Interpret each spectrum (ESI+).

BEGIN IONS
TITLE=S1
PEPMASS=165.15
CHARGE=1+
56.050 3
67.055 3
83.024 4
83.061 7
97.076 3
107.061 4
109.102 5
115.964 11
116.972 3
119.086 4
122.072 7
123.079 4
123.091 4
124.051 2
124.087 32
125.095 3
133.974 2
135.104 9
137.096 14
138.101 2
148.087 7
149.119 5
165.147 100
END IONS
Fragments with one fitting formula: 109.102 C8H13+. Retention time: 9.8 min.

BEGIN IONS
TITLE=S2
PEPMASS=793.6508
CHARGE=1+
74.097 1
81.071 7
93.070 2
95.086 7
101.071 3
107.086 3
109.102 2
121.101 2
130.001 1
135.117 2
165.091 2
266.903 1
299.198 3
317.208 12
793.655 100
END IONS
Fragments with one fitting formula: 165.091 C10H13O2+, 135.117 C10H15+, 121.101 C9H13+, 107.086 C8H11+, 101.071 C4H9N2O+. Retention time: 9.8 min.

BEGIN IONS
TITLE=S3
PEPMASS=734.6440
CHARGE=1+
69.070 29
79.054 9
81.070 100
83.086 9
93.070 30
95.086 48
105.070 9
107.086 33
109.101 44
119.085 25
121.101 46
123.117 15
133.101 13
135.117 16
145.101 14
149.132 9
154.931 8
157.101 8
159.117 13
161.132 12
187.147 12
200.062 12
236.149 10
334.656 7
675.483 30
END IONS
Fragments with one fitting formula: 159.117 C12H15+, 145.101 C11H13+, 135.117 C10H15+, 123.117 C9H15+, 121.101 C9H13+, 119.085 C9H11+, 109.101 C8H13+, 107.086 C8H11+, 105.070 C8H9+, 95.086 C7H11+, 93.070 C7H9+, 81.070 C6H9+, 79.054 C6H7+. Retention time: 10.5 min.

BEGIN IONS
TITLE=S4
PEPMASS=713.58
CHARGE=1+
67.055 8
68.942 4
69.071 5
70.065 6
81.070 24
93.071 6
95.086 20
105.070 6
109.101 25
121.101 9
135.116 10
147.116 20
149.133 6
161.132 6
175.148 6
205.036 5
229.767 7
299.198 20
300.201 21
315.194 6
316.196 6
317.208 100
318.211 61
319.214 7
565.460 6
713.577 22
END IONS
Fragments with one fitting formula: 161.132 C12H17+, 149.133 C11H17+, 147.116 C11H15+, 121.101 C9H13+, 109.101 C8H13+, 105.070 C8H9+, 95.086 C7H11+, 81.070 C6H9+, 70.065 C4H8N+. Retention time: 11.0 min.

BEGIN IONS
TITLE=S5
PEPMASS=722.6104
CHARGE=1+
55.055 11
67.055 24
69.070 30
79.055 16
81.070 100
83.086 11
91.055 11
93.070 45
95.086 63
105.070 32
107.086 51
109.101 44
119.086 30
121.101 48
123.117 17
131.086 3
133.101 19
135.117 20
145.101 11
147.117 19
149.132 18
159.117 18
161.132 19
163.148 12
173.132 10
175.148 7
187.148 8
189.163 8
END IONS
Fragments with one fitting formula: 173.132 C13H17+, 163.148 C12H19+, 161.132 C12H17+, 159.117 C12H15+, 149.132 C11H17+, 147.117 C11H15+, 145.101 C11H13+, 135.117 C10H15+, 133.101 C10H13+, 123.117 C9H15+, 121.101 C9H13+, 119.086 C9H11+, 109.101 C8H13+, 107.086 C8H11+, 105.070 C8H9+, 95.086 C7H11+, 93.070 C7H9+, 91.055 C7H7+, 83.086 C6H11+, 81.070 C6H9+. Retention time: 10.2 min.

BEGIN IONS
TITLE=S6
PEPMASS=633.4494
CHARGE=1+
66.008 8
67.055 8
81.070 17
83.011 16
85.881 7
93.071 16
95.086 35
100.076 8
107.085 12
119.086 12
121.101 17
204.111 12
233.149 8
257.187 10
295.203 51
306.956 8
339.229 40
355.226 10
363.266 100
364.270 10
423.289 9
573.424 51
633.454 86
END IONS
Fragments with one fitting formula: 121.101 C9H13+, 119.086 C9H11+, 107.085 C8H11+, 100.076 C5H10NO+, 95.086 C7H11+, 81.070 C6H9+. Retention time: 10.3 min.

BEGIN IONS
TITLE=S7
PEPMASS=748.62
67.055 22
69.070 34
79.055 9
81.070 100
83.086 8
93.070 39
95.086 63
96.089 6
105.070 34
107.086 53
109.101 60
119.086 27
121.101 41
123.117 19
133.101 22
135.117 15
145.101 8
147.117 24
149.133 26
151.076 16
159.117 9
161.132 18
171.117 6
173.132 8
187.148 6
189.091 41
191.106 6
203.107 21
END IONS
Fragments with one fitting formula: 171.117 C13H15+, 161.132 C12H17+, 159.117 C12H15+, 151.076 C9H11O2+, 149.133 C11H17+, 147.117 C11H15+, 145.101 C11H13+, 135.117 C10H15+, 133.101 C10H13+, 123.117 C9H15+, 121.101 C9H13+, 119.086 C9H11+, 109.101 C8H13+, 107.086 C8H11+, 105.070 C8H9+, 95.086 C7H11+, 93.070 C7H9+, 83.086 C6H11+, 81.070 C6H9+, 79.055 C6H7+. Retention time: 10.2 min.

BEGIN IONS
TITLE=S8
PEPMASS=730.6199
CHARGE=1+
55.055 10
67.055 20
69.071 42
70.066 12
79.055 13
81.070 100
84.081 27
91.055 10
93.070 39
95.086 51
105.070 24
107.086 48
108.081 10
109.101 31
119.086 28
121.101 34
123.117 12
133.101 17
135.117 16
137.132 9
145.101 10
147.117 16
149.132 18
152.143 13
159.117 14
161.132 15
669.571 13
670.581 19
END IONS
Fragments with one fitting formula: 161.132 C12H17+, 159.117 C12H15+, 152.143 C10H18N+, 149.132 C11H17+, 147.117 C11H15+, 145.101 C11H13+, 137.132 C10H17+, 135.117 C10H15+, 133.101 C10H13+, 123.117 C9H15+, 121.101 C9H13+, 119.086 C9H11+, 109.101 C8H13+, 108.081 C7H10N+, 107.086 C8H11+, 105.070 C8H9+, 95.086 C7H11+, 93.070 C7H9+, 91.055 C7H7+, 84.081 C5H10N+, 79.055 C6H7+. Often a marker: 84.081 (lysine or pipecolate immonium); isomers are possible. Retention time: 10.5 min.

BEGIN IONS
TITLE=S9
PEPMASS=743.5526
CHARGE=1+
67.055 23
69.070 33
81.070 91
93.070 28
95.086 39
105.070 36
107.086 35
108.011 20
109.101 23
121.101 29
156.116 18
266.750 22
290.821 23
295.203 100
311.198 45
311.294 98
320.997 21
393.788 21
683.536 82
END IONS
Fragments with one fitting formula: 121.101 C9H13+, 109.101 C8H13+, 107.086 C8H11+, 105.070 C8H9+, 95.086 C7H11+, 93.070 C7H9+, 81.070 C6H9+, 69.070 C5H9+. Retention time: 10.3 min.

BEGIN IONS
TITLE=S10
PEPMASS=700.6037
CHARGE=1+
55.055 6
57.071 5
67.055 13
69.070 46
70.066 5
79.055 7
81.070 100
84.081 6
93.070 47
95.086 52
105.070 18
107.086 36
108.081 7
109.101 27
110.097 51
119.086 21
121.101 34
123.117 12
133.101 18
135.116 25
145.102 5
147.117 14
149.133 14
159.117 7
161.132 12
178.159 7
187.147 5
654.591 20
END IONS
Fragments with one fitting formula: 159.117 C12H15+, 149.133 C11H17+, 147.117 C11H15+, 135.116 C10H15+, 133.101 C10H13+, 123.117 C9H15+, 121.101 C9H13+, 119.086 C9H11+, 110.097 C7H12N+, 109.101 C8H13+, 107.086 C8H11+, 105.070 C8H9+, 95.086 C7H11+, 93.070 C7H9+, 84.081 C5H10N+, 81.070 C6H9+, 67.055 C5H7+. Retention time: 9.8 min.

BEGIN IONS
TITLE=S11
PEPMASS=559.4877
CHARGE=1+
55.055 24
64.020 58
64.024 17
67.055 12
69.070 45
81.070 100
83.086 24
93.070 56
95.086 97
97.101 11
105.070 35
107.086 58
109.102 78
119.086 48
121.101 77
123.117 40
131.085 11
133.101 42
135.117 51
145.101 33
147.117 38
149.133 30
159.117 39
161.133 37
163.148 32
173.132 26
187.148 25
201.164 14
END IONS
Fragments with one fitting formula: 173.132 C13H17+, 163.148 C12H19+, 161.133 C12H17+, 159.117 C12H15+, 149.133 C11H17+, 147.117 C11H15+, 145.101 C11H13+, 135.117 C10H15+, 133.101 C10H13+, 131.085 C10H11+, 123.117 C9H15+, 121.101 C9H13+, 119.086 C9H11+, 109.102 C8H13+, 107.086 C8H11+, 105.070 C8H9+, 97.101 C7H13+, 95.086 C7H11+, 93.070 C7H9+, 83.086 C6H11+, 81.070 C6H9+. Retention time: 9.4 min.

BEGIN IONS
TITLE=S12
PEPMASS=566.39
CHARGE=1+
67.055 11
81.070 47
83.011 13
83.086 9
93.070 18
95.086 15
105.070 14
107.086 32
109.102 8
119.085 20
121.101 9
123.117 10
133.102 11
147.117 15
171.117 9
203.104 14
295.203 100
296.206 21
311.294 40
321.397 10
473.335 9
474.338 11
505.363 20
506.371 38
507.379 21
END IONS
Fragments with one fitting formula: 171.117 C13H15+, 147.117 C11H15+, 123.117 C9H15+, 121.101 C9H13+, 119.085 C9H11+, 109.102 C8H13+, 107.086 C8H11+, 105.070 C8H9+, 95.086 C7H11+, 93.070 C7H9+, 83.086 C6H11+, 81.070 C6H9+. Retention time: 10.3 min.

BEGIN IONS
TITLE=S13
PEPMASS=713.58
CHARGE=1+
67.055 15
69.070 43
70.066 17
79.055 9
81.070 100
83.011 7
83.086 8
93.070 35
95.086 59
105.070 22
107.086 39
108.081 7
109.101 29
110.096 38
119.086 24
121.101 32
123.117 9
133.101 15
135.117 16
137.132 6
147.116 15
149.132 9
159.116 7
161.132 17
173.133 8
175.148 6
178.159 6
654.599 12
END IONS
Fragments with one fitting formula: 173.133 C13H17+, 161.132 C12H17+, 149.132 C11H17+, 147.116 C11H15+, 137.132 C10H17+, 135.117 C10H15+, 133.101 C10H13+, 123.117 C9H15+, 121.101 C9H13+, 119.086 C9H11+, 110.096 C7H12N+, 109.101 C8H13+, 108.081 C7H10N+, 107.086 C8H11+, 105.070 C8H9+, 95.086 C7H11+, 93.070 C7H9+, 83.086 C6H11+, 81.070 C6H9+, 79.055 C6H7+, 70.066 C4H8N+, 69.070 C5H9+, 67.055 C5H7+. Often a marker: 70.066 (proline immonium); isomers are possible. Retention time: 10.5 min.

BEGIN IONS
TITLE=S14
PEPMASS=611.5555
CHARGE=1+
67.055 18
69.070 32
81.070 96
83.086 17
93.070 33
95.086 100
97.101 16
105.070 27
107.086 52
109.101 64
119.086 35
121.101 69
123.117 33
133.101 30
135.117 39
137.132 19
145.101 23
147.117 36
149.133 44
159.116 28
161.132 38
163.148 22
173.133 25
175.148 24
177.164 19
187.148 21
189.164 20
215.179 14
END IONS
Fragments with one fitting formula: 173.133 C13H17+, 163.148 C12H19+, 149.133 C11H17+, 147.117 C11H15+, 145.101 C11H13+, 137.132 C10H17+, 135.117 C10H15+, 133.101 C10H13+, 123.117 C9H15+, 121.101 C9H13+, 119.086 C9H11+, 109.101 C8H13+, 107.086 C8H11+, 105.070 C8H9+, 97.101 C7H13+, 95.086 C7H11+, 93.070 C7H9+, 83.086 C6H11+, 81.070 C6H9+, 67.055 C5H7+. Retention time: 10.5 min.

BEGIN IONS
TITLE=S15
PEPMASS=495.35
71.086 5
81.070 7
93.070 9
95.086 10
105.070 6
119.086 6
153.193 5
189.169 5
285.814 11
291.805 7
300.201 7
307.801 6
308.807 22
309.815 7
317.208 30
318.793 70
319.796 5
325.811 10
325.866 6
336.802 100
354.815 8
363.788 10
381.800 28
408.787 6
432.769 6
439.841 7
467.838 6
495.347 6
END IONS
Fragments with one fitting formula: 119.086 C9H11+, 105.070 C8H9+, 95.086 C7H11+, 93.070 C7H9+, 81.070 C6H9+, 71.086 C5H11+. Retention time: 9.9 min.

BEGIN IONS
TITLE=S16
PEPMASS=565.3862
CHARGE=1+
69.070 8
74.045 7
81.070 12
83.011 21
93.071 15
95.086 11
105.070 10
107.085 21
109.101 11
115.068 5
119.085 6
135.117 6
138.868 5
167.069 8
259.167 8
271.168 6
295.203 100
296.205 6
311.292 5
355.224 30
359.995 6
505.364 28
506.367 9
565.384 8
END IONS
Fragments with one fitting formula: 135.117 C10H15+, 119.085 C9H11+, 109.101 C8H13+, 107.085 C8H11+, 105.070 C8H9+, 95.086 C7H11+, 81.070 C6H9+, 69.070 C5H9+. Retention time: 10.4 min.

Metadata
Source: Euphorbiaceae
Instrument: Q-Exactive Plus
Preparation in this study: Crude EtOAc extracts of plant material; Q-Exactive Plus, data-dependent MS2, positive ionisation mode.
Setting: New Caledonia
Method: Q-Exactive Plus, ddMS2, positive mode
Material: plant crude extract
Extract: ethyl acetate
Title: New Caledonian Euphorbiaceae part1
